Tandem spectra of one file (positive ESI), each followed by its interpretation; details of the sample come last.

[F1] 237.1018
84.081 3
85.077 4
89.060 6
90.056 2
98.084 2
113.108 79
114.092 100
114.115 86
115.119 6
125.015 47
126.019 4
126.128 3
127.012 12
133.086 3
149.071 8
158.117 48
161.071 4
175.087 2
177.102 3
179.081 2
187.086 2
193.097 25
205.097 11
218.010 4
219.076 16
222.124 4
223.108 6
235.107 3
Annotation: Small ions: 113.108 C6H13N2+, 89.060 C4H9O2+. No confident formula. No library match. Observed at 29 s.

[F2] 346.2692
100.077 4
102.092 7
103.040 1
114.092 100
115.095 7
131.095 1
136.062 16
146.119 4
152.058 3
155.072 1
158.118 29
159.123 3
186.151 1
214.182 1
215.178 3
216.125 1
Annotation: Tentative composition C22H36NO2+. (p = 0.74). Observed at 30 s.
Peak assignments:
  m/z 158.118 C8H16NO2+
  m/z 114.092 C6H12NO+
  m/z 102.092 C5H12NO+
  m/z 100.077 C5H10NO+

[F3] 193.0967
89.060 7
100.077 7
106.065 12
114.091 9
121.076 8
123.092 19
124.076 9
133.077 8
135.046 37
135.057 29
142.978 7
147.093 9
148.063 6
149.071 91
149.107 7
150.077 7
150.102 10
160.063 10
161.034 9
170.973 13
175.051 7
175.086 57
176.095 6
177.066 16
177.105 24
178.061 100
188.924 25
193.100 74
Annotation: C10H13N2O2+; most likely C10H12N2O2 as [M+H]+. No structure assigned. (p = 0.86). Observed at 31 s.
Peak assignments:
  m/z 193.100 precursor
  m/z 177.066 C9H9N2O2+ (CH4 lost)
  m/z 175.086 C10H11N2O+ (H2O lost)
  m/z 149.107 C9H13N2+ (CO2 lost)
  m/z 149.071 C8H9N2O+ (C2H4O lost)
  m/z 147.093 C9H11N2+ (CH2O2 lost)
  m/z 135.057 C7H7N2O+ (C3H6O lost)
  m/z 135.046 C8H7O2+ (C2H6N2 lost)
  m/z 133.077 C8H9N2+ (C2H4O2 lost)
  m/z 124.076 C7H10NO+ (C3H3NO lost)
  m/z 123.092 C7H11N2+ (C3H2O2 lost)
  m/z 121.076 C7H9N2+ (C3H4O2 lost)
  m/z 106.065 C7H8N+ (C3H5NO2 lost)
  m/z 100.077 C5H10NO+ (C5H3NO lost)

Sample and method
Organism or sample type: Homo sapiens
Acquired on: Q Exactive
Study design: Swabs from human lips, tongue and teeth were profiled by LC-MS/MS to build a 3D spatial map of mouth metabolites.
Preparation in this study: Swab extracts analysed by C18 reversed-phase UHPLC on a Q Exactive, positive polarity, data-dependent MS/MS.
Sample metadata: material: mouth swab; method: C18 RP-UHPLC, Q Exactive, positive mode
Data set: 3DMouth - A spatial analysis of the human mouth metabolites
